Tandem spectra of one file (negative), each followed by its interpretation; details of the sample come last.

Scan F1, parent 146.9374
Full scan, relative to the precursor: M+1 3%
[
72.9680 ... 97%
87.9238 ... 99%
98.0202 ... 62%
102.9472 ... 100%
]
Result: Likely inorganic or metal-containing ion. Estimated probability 0.65. Elutes at 3.0 min. Collision energy 30.

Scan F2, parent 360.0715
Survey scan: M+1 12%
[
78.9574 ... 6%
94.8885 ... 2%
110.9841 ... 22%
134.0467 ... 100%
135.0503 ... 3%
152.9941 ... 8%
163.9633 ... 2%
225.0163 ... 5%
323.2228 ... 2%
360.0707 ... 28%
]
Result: Likely COP(=O)(O)OCC1OC(n2cnc3c(N)ncnc32)C(O)C1O (C11H16N5O7P, [M-H]-). Estimated probability 0.72. Elutes at 3.0 min. Collision energy 30.
Annotated peaks: 360.0707 precursor | 225.0163 C7H6N4O3P- | 152.9941 C3H6O5P- glycerophosphate minus water | 134.0467 C5H4N5- deprotonated adenine | 110.9841 CH4O4P-
Candidates for C11H16N5O7P [M-H]-, with the chance of each: COP(=O)(O)OCC1OC(n2cnc3c(N)ncnc32)C(O)C1O (0.72) | COP(=O)(O)OC1C(CO)OC(n2cnc3c(N)ncnc32)C1O (0.03) | none of these (0.25)

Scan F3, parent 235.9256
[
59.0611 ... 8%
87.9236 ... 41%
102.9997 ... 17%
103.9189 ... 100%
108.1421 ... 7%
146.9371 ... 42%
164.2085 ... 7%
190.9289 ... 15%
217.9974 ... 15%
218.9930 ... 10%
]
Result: Likely inorganic or metal-containing ion. Estimated probability 0.80. Elutes at 3.0 min. Collision energy 30.

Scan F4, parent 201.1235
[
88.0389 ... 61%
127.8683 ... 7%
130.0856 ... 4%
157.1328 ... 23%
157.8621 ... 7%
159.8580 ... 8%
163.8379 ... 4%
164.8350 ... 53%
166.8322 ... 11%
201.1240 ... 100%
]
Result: Mass differences fit CO2 to 157.1328. The spectrum may be mixed. Elutes at 3.1 min. Collision energy 30.

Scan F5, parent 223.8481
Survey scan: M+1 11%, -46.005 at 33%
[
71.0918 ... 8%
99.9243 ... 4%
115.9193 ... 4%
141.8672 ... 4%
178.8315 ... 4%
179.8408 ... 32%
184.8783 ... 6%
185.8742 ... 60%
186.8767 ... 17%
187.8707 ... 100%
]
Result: Likely inorganic or metal-containing ion. Estimated probability 0.80. Elutes at 3.1 min. Collision energy 30.

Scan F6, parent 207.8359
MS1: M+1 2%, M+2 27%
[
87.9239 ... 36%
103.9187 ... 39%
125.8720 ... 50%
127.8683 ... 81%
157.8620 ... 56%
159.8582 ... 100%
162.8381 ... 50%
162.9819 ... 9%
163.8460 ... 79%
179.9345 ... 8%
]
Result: Likely inorganic or metal-containing ion. Estimated probability 0.80. Elutes at 3.2 min. Collision energy 30.

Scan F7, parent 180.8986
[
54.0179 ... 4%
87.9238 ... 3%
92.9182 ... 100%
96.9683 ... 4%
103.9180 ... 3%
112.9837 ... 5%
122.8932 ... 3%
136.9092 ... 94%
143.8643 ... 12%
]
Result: Likely inorganic or metal-containing ion. Estimated probability 0.80. Elutes at 3.2 min. Collision energy 30.

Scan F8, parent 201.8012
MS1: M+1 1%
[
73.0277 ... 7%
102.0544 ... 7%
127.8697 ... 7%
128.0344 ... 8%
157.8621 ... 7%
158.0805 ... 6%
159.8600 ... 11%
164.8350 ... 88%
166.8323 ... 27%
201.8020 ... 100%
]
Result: Likely inorganic or metal-containing ion. Estimated probability 0.80. Elutes at 3.2 min. Collision energy 30.

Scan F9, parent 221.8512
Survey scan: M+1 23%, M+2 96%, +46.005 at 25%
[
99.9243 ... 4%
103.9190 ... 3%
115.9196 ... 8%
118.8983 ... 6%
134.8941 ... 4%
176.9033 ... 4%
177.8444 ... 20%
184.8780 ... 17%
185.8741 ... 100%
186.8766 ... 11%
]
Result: Likely inorganic or metal-containing ion. Estimated probability 0.80. Elutes at 3.3 min. Collision energy 30.

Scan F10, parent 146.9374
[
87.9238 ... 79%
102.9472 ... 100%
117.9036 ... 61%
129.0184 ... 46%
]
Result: Likely inorganic or metal-containing ion. Estimated probability 0.65. Elutes at 3.3 min. Collision energy 30.

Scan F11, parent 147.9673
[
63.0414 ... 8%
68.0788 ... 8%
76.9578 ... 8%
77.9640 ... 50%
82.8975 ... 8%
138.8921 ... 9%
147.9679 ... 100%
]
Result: Likely inorganic or metal-containing ion. Estimated probability 0.65. Elutes at 3.5 min. Collision energy 30.

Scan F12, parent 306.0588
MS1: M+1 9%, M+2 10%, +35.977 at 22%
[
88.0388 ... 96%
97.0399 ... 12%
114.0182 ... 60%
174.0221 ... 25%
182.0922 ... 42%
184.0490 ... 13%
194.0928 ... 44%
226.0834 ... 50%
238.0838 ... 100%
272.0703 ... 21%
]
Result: C10H16N3O4S2-; most likely C10H17N3O4S2 as [M-H]-. No structure assigned. Estimated probability 0.73. Elutes at 3.6 min. Collision energy 30.
Annotated peaks: 182.0922 C8H12N3O2- | 174.0221 C6H8NO3S- | 114.0182 C4H4NO3- | 97.0399 C4H5N2O- | 88.0388 C3H6NO2-

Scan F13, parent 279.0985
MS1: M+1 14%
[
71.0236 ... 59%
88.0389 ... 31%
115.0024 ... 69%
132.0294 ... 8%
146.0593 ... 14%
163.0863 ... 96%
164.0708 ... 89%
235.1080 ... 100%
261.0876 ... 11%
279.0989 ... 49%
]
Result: Ion formula C13H15N2O5-; adduct and structure open. Estimated probability 1.00. Elutes at 3.6 min. Collision energy 30.
Annotated peaks: 279.0989 precursor | 164.0708 C9H10NO2- | 163.0863 C9H11N2O- | 146.0593 C9H8NO- | 132.0294 C4H6NO4- | 115.0024 C4H3O4- | 88.0389 C3H6NO2- | 71.0236 C2H3N2O-

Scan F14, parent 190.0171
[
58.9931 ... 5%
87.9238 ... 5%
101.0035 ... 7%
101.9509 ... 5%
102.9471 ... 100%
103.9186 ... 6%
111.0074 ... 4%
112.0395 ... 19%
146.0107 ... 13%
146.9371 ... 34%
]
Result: Likely iron adduct ion: FeC5H12NO3-. Estimated probability 0.53. Elutes at 3.7 min. Collision energy 30.

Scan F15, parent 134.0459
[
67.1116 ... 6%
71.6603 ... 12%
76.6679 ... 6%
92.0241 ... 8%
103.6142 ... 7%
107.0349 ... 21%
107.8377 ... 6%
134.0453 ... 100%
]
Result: Tentative composition C4H8NO4-. A better scan would help confirm this. Elutes at 3.7 min. Collision energy 30.

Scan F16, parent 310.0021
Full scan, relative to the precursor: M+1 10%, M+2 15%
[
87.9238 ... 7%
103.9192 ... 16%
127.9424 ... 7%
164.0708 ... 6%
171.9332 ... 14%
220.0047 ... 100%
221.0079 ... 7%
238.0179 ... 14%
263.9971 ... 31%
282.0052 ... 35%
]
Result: Mass differences fit CO to 282.0052. Elutes at 3.8 min. Collision energy 30.

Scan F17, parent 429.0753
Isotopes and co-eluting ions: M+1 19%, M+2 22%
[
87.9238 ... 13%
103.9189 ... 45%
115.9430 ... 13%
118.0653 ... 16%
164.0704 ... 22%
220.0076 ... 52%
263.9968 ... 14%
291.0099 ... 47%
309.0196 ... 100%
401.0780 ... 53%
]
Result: Mass differences fit CO to 401.0780. Elutes at 3.8 min. Collision energy 30.

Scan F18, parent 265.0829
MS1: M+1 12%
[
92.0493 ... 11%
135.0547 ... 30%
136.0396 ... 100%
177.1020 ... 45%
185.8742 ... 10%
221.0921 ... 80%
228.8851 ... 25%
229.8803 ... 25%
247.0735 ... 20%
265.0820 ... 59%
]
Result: Likely Aminobenzoyl-glutamate, Nc1ccc(C(=O)NC(CCC(=O)O)C(=O)O)cc1 (C12H14N2O5, [M-H]-). Estimated probability 0.90. Elutes at 3.9 min. Collision energy 30.
Annotated peaks: 265.0820 precursor | 221.0921 C11H13N2O3- | 177.1020 C10H13N2O- | 136.0396 C7H6NO2- | 135.0547 C7H7N2O- (piece *NC(=O)c1ccc(N)cc1) | 92.0493 C6H6N- (piece *c1ccc(N)cc1)
Candidates for C12H14N2O5 [M-H]-, with the chance of each: Aminobenzoyl-glutamate, Nc1ccc(C(=O)NC(CCC(=O)O)C(=O)O)cc1 (0.90) | 2-[(3-aminobenzoyl)amino]pentanedioic acid, Nc1cccc(C(=O)NC(CCC(=O)O)C(=O)O)c1 (0.05) | none of these (0.05)

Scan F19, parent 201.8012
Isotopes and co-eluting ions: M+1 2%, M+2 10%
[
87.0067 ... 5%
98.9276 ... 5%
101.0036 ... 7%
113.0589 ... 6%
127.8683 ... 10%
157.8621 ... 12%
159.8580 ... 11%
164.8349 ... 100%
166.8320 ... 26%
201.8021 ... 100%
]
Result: Likely inorganic or metal-containing ion. Estimated probability 0.80. Elutes at 4.0 min. Collision energy 30.

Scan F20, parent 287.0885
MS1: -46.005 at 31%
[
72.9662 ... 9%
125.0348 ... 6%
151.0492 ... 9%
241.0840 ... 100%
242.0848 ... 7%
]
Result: Tentative composition C11H15N2O7-. A better scan would help confirm this. Elutes at 4.0 min. Collision energy 30.

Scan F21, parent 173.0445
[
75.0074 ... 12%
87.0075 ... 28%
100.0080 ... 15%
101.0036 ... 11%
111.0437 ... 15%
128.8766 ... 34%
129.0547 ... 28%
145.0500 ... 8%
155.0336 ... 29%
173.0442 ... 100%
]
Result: Ion formula C7H9O5-; adduct and structure open. Estimated probability 0.92. Elutes at 4.1 min. Collision energy 30.
Annotated peaks: 173.0442 precursor | 155.0336 C7H7O4- | 145.0500 C6H9O4- | 129.0547 C6H9O3- | 111.0437 C6H7O2- | 87.0075 C3H3O3- | 75.0074 C2H3O3-

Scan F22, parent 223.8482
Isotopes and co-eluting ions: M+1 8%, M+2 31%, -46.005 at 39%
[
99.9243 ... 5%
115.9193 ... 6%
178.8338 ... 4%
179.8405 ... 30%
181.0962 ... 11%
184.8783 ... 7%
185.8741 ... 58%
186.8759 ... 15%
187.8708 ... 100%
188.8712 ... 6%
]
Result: Likely inorganic or metal-containing ion. Estimated probability 0.80. Elutes at 4.2 min. Collision energy 30.

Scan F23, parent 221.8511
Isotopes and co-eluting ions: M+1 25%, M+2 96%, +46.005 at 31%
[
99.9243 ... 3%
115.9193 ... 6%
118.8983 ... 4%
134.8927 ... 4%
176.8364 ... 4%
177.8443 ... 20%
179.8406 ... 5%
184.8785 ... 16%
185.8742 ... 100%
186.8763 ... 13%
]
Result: Likely inorganic or metal-containing ion. Estimated probability 0.80. Elutes at 4.2 min. Collision energy 30.

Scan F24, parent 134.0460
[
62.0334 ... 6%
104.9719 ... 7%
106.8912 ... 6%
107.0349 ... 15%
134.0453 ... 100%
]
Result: Tentative composition C4H8NO4-. A better scan would help confirm this. Elutes at 4.3 min. Collision energy 30.

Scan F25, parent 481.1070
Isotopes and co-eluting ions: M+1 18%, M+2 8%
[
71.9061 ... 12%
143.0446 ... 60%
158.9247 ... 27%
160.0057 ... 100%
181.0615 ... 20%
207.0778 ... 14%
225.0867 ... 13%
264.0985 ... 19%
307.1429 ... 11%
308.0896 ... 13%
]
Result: Not annotated. Elutes at 4.4 min. Collision energy 30.

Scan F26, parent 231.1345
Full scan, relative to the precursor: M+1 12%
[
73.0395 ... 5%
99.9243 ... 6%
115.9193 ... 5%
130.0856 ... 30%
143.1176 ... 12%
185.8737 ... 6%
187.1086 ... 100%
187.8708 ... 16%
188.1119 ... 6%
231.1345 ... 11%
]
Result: Ion formula C10H19N2O4-; adduct and structure open. A better scan would help confirm this. Elutes at 4.4 min. Collision energy 30.

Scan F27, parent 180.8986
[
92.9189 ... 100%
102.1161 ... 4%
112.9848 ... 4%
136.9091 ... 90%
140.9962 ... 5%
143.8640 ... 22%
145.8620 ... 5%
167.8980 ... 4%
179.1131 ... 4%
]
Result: Likely inorganic or metal-containing ion. Estimated probability 0.80. Elutes at 4.4 min. Collision energy 30.

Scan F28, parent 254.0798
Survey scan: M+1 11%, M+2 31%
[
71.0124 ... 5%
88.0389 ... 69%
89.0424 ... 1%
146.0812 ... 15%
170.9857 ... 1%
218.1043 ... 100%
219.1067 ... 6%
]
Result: Ion formula C9H17ClNO5-; adduct and structure open. This ion alone may not settle the call. Elutes at 4.5 min. Collision energy 30.

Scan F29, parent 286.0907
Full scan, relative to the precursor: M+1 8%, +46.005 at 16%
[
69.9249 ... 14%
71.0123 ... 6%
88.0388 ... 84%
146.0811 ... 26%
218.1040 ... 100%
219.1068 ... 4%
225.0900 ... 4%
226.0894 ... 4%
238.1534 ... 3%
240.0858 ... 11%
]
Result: Ion formula C10H17NNaO7-; adduct and structure open. This ion alone may not settle the call. Elutes at 4.5 min. Collision energy 30.

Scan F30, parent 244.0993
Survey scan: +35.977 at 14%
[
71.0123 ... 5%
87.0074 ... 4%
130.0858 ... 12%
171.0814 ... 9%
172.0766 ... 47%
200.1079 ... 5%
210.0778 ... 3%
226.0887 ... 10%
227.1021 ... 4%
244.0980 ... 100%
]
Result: Mass differences fit CO2 to 200.1079. Elutes at 4.5 min. Collision energy 30.

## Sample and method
Organism: Homo sapiens
Acquired on: Agilent 6545 QTOF
Study design: Metabolomic profiling of triple-negative breast cancer MDA-MB-231 cells with or without knockdown of the histone demethylase KDM2B. Control (empty vector) and shKDM2B cells were compared, with four biological replicates each, in positive and negative ionization modes.
Sample metadata: extract: 80% methanol; genotype: KDM2B knockdown (shKDM2B); strain: MDA-MB-231; material: breast cancer cells; chromatography: Reversed phase; Agilent InfityLab Poroshell 120 SB-C18 (100 x 2.1mm, 2.7um)
Title: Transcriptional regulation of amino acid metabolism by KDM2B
